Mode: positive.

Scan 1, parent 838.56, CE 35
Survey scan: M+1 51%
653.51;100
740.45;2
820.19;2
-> Ion formula probably C46H81NO10P+. This scan alone may not settle the call. Estimated probability 0.73. Elutes at 95.9 min.

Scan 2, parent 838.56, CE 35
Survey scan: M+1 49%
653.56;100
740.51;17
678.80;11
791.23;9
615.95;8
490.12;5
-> Ion formula probably C46H81NO10P+. This scan alone may not settle the call. Estimated probability 0.73. Elutes at 95.9 min.

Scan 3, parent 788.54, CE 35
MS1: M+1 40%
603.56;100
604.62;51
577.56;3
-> Ion formula probably C42H79NO10P+. Estimated probability 0.65. Elutes at 95.9 min.

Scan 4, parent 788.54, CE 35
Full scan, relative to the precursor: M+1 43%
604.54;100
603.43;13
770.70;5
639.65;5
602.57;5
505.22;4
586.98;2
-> Ion formula probably C42H79NO10P+. Estimated probability 0.69. Elutes at 96.0 min.

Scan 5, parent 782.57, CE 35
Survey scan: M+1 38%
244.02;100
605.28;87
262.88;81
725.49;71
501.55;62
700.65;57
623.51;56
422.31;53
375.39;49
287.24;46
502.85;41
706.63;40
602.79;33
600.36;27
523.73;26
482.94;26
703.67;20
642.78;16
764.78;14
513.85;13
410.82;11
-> A weak lead: PC 36:4, C44H80NO8P, [M+H]+. Elutes at 96.0 min.

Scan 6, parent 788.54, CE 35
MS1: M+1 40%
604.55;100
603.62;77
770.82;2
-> Ion formula probably C42H79NO10P+. This scan alone may not settle the call. Estimated probability 0.73. Elutes at 96.0 min.

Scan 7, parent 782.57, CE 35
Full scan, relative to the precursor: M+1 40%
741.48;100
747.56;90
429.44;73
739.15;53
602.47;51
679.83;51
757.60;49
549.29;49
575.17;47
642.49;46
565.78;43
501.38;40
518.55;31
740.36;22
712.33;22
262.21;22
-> Ion formula probably C44H81NO8P+. Elutes at 96.0 min.

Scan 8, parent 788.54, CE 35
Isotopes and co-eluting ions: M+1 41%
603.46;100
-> Ion formula probably C42H79NO10P+. This scan alone may not settle the call. Estimated probability 0.73. Elutes at 96.1 min.

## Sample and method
Listed for the study as a whole: food metagenome, blank sample
MS platform: LTQ-FT (Thermo Fisher Scientific)
Run details: food: Bread; organism: food metagenome
Title: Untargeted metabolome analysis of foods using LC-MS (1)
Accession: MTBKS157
